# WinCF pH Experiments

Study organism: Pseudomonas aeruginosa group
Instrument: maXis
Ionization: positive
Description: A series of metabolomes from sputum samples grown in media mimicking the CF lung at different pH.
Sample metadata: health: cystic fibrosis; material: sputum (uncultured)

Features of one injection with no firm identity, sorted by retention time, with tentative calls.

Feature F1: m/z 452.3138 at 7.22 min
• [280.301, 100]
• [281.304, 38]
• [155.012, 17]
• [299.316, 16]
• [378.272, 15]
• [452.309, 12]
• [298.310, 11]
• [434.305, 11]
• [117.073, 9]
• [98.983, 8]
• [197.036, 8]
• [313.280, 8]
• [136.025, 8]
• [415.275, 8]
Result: A weak lead: LPE O-17:1, C22H46NO6P, [M+H]+. This scan alone may not settle the call. Estimated probability 0.69.
Peak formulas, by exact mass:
- 452.309 precursor
- 434.305 C22H45NO5P+ (loss of H2O)
- 298.310 C19H40NO+
- 280.301 C19H38N+
- 197.036 C9H10O3P+
- 98.983 H4O4P+

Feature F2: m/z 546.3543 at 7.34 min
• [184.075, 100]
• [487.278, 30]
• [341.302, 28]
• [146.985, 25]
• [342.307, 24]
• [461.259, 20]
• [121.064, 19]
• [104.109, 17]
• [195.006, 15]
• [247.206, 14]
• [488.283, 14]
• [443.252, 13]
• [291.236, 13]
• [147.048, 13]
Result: Tentative composition C26H54NNaO7P+. Likely class: Glycerophospholipids. This scan alone may not settle the call. Estimated probability 0.85.
Peak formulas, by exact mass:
- 487.278 C23H45NaO7P+ (loss of C3H9N)
- 443.252 C21H41NaO6P+
- 247.206 C17H27O+
- 121.064 C8H9O+

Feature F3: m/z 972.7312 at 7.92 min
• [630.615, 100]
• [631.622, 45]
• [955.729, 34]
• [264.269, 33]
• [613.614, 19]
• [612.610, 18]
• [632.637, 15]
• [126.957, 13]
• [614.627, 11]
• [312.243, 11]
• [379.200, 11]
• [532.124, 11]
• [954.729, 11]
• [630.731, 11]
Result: Likely the lipid Hex2Cer 42:2;O2 (C54H101NO13, [M+H]+). Estimated probability 0.86.
Peak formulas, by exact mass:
- 955.729 C54H101NO12+•
- 954.729 C54H100NO12+ (loss of H2O)
- 632.637 C42H82NO2+
- 630.615 C42H80NO2+
- 613.614 C39H81O4+
- 612.610 C42H78NO+
- 379.200 C20H29NO6+•
- 312.243 C22H32O+•
- 264.269 C18H34N+

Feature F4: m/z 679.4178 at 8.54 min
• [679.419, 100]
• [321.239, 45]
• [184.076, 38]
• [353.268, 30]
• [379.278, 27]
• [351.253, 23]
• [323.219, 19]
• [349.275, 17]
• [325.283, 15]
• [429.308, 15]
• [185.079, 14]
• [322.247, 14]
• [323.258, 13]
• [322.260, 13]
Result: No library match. No formula scored well.

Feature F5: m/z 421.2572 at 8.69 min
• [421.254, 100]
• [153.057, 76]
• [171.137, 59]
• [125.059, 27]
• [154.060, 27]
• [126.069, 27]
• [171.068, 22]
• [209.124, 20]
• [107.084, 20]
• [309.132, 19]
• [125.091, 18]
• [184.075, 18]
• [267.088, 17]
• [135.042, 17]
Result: Tentative composition C22H38NaO6+. Another ion of the same compound would help confirm this. Much of the strong signal is not assigned to this ion.

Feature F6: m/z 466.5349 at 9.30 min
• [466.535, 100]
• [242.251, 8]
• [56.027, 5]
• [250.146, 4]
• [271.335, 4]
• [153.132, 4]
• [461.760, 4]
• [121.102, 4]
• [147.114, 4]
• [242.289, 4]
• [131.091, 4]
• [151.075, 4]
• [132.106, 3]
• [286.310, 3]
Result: Tentative composition C32H68N+.

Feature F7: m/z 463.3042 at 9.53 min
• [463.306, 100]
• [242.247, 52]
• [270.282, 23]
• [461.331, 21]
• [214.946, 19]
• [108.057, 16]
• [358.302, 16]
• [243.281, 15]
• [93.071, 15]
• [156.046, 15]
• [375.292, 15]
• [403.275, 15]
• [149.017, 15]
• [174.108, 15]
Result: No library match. No formula scored well. Fragments with one fitting formula: 93.071 C7H9+.

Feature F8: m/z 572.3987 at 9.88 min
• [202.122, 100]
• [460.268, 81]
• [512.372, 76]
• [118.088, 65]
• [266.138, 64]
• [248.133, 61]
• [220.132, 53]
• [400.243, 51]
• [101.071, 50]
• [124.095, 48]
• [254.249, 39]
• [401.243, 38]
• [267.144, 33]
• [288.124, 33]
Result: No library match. No formula scored well. Fragments with one fitting formula: 101.071 C4H9N2O+.

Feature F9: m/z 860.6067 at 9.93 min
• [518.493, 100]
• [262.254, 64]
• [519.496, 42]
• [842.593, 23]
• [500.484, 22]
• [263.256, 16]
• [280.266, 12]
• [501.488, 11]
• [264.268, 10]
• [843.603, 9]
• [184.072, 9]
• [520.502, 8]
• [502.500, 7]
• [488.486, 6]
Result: A weak lead: Hex2Cer 34:2;O2, C46H85NO13, [M+H]+. Estimated probability 0.74.
Peak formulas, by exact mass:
- 842.593 C46H84NO12+ (loss of H2O)
- 518.493 C34H64NO2+
- 502.500 C34H64NO+
- 500.484 C34H62NO+
- 264.268 C18H34N+
- 262.254 C18H32N+

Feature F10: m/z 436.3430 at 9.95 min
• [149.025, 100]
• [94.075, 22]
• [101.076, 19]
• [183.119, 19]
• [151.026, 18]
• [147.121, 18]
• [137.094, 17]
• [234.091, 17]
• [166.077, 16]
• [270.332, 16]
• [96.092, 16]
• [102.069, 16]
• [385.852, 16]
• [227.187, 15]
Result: Tentative composition C26H46NO4+. Much of the strong signal is not assigned to this ion.

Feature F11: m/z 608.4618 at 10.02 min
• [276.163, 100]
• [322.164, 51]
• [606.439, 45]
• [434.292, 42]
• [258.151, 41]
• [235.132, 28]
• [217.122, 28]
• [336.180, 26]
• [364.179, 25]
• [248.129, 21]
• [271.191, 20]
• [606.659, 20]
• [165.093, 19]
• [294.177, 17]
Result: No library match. No formula scored well.

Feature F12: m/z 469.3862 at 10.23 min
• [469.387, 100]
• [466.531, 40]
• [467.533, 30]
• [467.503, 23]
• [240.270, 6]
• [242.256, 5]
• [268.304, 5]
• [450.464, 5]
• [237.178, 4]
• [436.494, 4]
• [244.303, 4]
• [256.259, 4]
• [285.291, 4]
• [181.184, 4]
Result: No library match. No formula scored well.

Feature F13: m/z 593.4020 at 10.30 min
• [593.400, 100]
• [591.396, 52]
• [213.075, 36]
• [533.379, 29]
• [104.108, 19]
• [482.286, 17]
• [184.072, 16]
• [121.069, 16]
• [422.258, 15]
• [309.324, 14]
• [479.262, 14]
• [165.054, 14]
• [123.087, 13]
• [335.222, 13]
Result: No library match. No formula scored well. Precursor loses C2H4O2 to 533.379.

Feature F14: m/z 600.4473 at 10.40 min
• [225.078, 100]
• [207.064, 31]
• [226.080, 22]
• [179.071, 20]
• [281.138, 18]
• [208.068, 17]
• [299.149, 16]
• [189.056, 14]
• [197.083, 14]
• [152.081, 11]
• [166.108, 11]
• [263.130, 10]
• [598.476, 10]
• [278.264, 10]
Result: Tentative composition C33H62NO8+. This scan alone may not settle the call. Estimated probability 0.81.
Peak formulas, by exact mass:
- 299.149 C15H23O6+
- 281.138 C15H21O5+
- 263.130 C18H17NO+•
- 225.078 C14H11NO2+•
- 207.064 C11H11O4+
- 197.083 C13H11NO+•
- 166.108 C6H16NO4+

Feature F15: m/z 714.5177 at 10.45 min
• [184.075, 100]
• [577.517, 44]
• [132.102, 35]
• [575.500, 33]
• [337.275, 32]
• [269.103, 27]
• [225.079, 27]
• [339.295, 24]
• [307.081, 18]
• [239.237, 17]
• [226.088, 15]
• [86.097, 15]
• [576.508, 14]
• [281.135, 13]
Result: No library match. No formula scored well. Fragments with one fitting formula: 132.102 C6H14NO2+.

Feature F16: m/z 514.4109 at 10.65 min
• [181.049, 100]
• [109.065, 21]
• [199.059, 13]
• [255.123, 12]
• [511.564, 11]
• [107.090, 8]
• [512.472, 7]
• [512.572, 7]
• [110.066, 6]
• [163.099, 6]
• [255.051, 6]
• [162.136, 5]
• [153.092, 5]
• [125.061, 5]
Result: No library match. No formula scored well. Fragments with one fitting formula: 125.061 C7H9O2+, 109.065 C7H9O+.

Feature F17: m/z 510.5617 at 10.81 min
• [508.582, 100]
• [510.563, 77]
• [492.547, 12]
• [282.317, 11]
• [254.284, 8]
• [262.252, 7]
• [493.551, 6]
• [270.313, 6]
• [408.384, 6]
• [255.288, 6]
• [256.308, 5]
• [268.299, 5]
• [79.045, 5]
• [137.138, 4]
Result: Tentative composition C34H72NO+. This scan alone may not settle the call.

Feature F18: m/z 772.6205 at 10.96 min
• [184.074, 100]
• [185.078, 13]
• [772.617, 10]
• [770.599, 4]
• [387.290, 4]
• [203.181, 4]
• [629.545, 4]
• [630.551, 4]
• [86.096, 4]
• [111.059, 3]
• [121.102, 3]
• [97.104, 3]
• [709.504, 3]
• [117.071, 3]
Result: Likely the lipid PC O-36:2 (C44H86NO7P, [M+H]+). Estimated probability 0.84.
Peak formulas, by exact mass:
- 772.617 precursor
- 387.290 C25H39O3+

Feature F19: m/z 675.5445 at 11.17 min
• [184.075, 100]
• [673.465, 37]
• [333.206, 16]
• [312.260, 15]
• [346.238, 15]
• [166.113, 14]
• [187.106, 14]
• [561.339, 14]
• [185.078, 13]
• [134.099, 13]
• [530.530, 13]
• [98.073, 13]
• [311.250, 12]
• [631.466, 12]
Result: Ion C37H76N2O6P+, likely [M+H]+ of C37H75N2O6P; structure open. Estimated probability 0.75.
Peak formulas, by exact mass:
- 530.530 C36H68NO+
- 346.238 C21H32NO3+

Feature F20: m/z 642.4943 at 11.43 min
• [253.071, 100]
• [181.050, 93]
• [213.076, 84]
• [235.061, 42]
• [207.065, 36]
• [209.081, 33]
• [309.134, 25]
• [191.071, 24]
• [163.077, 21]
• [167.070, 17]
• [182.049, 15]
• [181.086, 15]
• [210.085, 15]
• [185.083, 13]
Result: Tentative composition C36H68NO8+. Estimated probability 0.79.
Peak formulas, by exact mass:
- 309.134 C16H21O6+
- 253.071 C12H13O6+
- 235.061 C12H11O5+
- 213.076 C10H13O5+
- 209.081 C11H13O4+
- 207.065 C11H11O4+
- 191.071 C14H9N+•
- 185.083 C12H11NO+•
- 181.086 C10H13O3+
- 181.050 C9H9O4+
- 167.070 C9H11O3+

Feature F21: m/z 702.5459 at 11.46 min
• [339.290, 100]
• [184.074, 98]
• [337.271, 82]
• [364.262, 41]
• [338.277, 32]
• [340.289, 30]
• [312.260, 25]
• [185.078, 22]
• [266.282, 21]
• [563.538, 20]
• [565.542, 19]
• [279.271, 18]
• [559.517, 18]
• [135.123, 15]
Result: Tentative composition C39H77NO7P+.

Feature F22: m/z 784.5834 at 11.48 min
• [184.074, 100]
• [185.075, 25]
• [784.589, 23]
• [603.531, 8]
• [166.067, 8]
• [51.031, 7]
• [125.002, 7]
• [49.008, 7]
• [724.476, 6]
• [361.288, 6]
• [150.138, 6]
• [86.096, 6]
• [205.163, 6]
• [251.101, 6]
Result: Likely the lipid PC 36:3 (C44H82NO8P, [M+H]+). Estimated probability 0.81.
Peak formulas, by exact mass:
- 784.589 precursor
- 603.531 C39H71O4+
- 86.096 C5H12N+
- 49.008 C4H+

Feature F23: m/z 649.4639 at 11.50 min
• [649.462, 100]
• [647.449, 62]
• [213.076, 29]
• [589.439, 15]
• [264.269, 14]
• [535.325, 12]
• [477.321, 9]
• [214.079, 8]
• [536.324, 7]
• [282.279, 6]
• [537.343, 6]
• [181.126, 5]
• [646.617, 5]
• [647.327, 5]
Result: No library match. No formula scored well. Precursor loses C2H4O2 to 589.439.

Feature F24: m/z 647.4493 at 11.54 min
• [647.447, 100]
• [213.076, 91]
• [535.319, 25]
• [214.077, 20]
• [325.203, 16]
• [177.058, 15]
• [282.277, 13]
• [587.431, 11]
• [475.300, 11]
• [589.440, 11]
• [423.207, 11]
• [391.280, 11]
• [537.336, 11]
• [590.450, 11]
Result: Tentative composition C36H64NaO8+. Another ion of the same compound would help confirm this.

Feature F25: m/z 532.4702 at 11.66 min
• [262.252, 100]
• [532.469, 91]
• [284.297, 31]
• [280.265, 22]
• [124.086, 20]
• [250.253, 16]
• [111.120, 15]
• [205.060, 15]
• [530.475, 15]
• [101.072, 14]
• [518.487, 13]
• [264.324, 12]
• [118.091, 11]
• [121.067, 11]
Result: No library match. No formula scored well. Fragments with one fitting formula: 124.086 C6H10N3+, 101.072 C4H9N2O+.

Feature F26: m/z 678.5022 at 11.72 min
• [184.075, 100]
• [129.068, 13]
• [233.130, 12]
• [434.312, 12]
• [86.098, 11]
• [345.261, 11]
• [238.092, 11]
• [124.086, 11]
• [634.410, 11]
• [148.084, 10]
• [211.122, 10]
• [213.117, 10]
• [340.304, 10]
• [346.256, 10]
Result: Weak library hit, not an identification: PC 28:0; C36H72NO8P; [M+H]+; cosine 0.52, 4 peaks. No formula scored well. Fragments with one fitting formula: 124.086 C6H10N3+.

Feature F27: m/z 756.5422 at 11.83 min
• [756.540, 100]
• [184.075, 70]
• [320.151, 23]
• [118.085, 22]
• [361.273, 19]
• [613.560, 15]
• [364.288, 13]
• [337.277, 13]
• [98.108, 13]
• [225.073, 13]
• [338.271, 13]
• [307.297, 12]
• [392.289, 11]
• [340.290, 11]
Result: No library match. No formula scored well.

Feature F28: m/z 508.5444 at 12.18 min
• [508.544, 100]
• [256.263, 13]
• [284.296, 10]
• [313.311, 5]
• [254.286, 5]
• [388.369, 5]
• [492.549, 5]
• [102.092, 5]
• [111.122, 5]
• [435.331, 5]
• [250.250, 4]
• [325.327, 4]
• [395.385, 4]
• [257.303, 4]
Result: Tentative composition C34H70NO+.

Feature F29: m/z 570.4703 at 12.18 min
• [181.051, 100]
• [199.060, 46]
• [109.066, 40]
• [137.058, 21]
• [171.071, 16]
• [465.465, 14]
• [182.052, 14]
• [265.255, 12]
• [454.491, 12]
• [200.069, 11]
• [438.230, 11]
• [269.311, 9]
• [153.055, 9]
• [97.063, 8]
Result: Tentative composition C33H64NO6+. This scan alone may not settle the call.
